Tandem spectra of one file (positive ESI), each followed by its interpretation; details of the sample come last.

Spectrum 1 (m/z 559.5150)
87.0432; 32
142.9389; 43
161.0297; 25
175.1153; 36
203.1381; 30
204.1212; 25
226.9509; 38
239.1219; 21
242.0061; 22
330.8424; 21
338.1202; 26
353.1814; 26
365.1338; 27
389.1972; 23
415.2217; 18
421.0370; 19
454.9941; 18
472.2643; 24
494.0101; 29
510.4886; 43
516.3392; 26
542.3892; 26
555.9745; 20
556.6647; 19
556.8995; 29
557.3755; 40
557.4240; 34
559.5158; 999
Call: Best ion formula, uncertain: C34H68N2NaO2+. Another ion of the same compound would help confirm this. Observed at 10.4 min.

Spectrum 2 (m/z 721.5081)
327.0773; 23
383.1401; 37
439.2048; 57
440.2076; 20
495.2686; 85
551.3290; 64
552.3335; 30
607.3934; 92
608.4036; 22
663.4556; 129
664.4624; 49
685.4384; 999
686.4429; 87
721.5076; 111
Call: Best ion formula, uncertain: C44H70N2O4P+. Another ion of the same compound would help confirm this. Some main peaks are unassigned, so the spectrum may be mixed. Observed at 10.3 min.

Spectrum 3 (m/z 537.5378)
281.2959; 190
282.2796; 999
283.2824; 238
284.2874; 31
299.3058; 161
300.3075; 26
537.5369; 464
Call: Ion formula C34H69N2O2+; adduct and structure open. Observed at 10.5 min.

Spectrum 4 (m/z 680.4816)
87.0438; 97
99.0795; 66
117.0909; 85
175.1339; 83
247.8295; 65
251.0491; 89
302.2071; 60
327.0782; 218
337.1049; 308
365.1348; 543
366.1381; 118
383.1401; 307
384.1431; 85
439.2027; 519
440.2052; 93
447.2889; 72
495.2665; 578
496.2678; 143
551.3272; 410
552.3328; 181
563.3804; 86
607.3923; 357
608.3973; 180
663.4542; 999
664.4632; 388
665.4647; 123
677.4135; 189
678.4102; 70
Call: Likely Tris(2,4-di-tert-butylphenyl)phosphate, CC(C)(C)c1ccc(OP(=O)(Oc2ccc(C(C)(C)C)cc2C(C)(C)C)Oc2ccc(C(C)(C)C)cc2C(C)(C)C)c(C(C)(C)C)c1 (C42H63O4P, [M+NH4]+). Likely class: Organic phosphoric acids and derivatives. Observed at 10.3 min.
Fragment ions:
99.0795 C6H11O+
327.0782 C18H16O4P+
383.1401 C22H24O4P+
439.2027 C26H32O4P+
495.2665 C30H40O4P+
551.3272 C34H48O4P+
608.3973 C38H57O4P+•
663.4542 C42H64O4P+ (NH3 lost)
Chance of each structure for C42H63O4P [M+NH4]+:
Tris(2,4-di-tert-butylphenyl)phosphate, CC(C)(C)c1ccc(OP(=O)(Oc2ccc(C(C)(C)C)cc2C(C)(C)C)Oc2ccc(C(C)(C)C)cc2C(C)(C)C)c(C(C)(C)C)c1, p=0.79
not listed, p=0.21

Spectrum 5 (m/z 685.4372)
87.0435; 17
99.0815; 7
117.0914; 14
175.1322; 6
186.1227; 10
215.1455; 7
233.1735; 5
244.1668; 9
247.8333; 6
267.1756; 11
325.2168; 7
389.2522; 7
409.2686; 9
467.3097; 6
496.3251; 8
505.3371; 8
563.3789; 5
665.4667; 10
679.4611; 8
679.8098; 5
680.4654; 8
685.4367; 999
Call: Best ion formula, uncertain: C42H63NaO4P+. Another ion of the same compound would help confirm this. Observed at 10.3 min.

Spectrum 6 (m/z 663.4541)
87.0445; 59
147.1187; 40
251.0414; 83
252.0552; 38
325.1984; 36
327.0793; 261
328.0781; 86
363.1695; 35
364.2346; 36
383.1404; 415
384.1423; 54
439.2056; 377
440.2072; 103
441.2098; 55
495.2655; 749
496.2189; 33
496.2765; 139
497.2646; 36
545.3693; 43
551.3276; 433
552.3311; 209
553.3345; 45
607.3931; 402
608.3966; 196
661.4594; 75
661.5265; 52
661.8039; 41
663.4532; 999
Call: Ion formula C42H64O4P+; adduct and structure open. A better scan would help confirm this. Observed at 10.3 min.
Fragment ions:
383.1404 C22H24O4P+
495.2655 C30H40O4P+
551.3276 C34H48O4P+
663.4532 C42H64O4P+ (precursor)

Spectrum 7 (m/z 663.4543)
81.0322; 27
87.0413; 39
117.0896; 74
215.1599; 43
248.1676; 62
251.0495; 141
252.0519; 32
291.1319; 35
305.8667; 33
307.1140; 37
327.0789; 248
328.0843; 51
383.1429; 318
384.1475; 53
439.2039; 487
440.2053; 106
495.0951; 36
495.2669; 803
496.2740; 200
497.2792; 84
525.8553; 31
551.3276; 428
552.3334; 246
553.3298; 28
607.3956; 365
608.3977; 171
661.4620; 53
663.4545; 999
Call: Ion formula C42H64O4P+; adduct and structure open. Observed at 10.3 min.

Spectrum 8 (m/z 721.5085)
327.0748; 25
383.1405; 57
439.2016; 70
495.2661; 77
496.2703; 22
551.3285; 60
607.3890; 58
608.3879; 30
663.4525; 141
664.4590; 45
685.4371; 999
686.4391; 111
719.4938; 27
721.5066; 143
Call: Best ion formula, uncertain: C44H70N2O4P+. Another ion of the same compound would help confirm this. Some main peaks are unassigned, so the spectrum may be mixed. Observed at 10.3 min.

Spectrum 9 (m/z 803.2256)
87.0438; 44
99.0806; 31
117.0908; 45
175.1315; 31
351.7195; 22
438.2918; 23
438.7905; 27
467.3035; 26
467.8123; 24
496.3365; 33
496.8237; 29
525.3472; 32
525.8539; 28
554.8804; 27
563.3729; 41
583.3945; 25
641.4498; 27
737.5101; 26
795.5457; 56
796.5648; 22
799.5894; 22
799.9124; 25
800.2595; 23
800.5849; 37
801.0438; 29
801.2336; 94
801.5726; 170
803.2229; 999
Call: Low-mass fragments fit 117.0908 C6H13O2+, 99.0806 C6H11O+, 87.0438 C4H7O2+. Observed at 10.3 min.

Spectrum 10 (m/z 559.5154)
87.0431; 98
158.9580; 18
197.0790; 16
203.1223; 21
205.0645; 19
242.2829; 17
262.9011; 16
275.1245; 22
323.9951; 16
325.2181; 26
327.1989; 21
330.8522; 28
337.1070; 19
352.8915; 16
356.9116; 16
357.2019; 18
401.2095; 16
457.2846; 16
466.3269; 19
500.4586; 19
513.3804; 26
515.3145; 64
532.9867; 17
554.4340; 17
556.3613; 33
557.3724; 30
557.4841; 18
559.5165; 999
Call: Best ion formula, uncertain: C34H68N2NaO2+. Another ion of the same compound would help confirm this. Observed at 10.4 min.

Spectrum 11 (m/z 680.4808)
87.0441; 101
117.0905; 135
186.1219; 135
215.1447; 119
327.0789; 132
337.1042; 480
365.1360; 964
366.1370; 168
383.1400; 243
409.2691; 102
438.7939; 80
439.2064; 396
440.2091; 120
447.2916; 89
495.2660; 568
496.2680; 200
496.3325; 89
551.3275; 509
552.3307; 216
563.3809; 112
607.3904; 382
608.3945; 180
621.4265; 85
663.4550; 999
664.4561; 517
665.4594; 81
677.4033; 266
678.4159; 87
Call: Best ion formula, uncertain: C42H67NO4P+. Observed at 10.3 min.

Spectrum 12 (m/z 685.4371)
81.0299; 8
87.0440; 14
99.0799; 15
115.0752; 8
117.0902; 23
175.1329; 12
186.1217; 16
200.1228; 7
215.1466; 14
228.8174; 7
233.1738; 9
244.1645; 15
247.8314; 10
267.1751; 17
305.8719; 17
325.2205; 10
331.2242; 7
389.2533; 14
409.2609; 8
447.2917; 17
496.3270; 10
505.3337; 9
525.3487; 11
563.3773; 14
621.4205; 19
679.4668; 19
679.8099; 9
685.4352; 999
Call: Best ion formula, uncertain: C42H63NaO4P+. Another ion of the same compound would help confirm this. Observed at 10.3 min.

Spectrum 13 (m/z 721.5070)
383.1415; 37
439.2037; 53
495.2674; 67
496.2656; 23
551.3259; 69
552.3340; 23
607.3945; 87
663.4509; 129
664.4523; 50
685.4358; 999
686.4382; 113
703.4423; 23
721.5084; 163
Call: Best ion formula, uncertain: C44H70N2O4P+. Another ion of the same compound would help confirm this. Some main peaks are unassigned, so the spectrum may be mixed. Observed at 10.3 min.

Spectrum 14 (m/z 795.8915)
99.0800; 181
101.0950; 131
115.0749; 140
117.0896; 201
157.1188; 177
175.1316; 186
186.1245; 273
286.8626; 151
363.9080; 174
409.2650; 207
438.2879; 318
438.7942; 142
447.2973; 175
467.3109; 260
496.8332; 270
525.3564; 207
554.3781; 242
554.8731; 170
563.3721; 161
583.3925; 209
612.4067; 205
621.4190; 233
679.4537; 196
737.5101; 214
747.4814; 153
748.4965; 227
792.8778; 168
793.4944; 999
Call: Low-mass fragments fit 115.0749 C6H11O2+, 99.0800 C6H11O+. Observed at 10.4 min.

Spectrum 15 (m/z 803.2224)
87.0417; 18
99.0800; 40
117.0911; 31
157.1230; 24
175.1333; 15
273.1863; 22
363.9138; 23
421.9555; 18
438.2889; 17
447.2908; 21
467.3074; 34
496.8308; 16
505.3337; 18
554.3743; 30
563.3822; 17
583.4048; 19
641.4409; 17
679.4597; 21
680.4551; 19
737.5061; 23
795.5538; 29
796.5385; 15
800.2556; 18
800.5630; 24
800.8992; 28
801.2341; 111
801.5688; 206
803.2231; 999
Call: Low-mass fragments fit 117.0911 C6H13O2+, 99.0800 C6H11O+. Observed at 10.4 min.

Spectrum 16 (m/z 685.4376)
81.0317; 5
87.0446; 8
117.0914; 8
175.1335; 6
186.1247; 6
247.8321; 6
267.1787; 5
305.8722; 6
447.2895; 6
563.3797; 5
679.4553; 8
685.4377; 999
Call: Best ion formula, uncertain: C42H63NaO4P+. Another ion of the same compound would help confirm this. Observed at 10.3 min.

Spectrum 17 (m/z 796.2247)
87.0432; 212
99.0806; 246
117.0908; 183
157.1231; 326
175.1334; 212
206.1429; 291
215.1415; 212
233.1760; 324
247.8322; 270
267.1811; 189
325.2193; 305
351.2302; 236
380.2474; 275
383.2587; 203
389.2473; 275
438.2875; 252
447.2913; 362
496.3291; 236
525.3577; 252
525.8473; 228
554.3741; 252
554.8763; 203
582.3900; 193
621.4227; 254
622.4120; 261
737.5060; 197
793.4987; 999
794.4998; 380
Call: Low-mass fragments fit 117.0908 C6H13O2+, 99.0806 C6H11O+. Observed at 10.4 min.

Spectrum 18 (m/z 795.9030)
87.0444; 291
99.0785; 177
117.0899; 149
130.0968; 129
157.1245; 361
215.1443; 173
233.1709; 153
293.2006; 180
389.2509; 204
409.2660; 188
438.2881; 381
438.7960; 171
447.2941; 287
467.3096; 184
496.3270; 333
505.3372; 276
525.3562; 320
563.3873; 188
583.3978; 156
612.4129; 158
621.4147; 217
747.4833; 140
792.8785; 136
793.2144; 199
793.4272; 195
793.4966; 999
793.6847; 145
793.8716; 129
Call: Low-mass fragments fit 130.0968 C5H12N3O+, 87.0444 C4H7O2+. Observed at 10.3 min.

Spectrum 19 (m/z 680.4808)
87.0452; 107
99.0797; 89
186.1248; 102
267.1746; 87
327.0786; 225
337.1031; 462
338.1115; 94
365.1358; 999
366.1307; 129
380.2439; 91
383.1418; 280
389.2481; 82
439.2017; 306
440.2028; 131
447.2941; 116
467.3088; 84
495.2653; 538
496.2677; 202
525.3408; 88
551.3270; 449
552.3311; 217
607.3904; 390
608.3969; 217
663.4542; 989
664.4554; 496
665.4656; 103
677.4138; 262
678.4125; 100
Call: Best ion formula, uncertain: C42H67NO4P+. Observed at 10.3 min.

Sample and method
Organism: Homo sapiens
Instrument: maXis
Sample metadata: material: feces
Study: Danone fermentation study
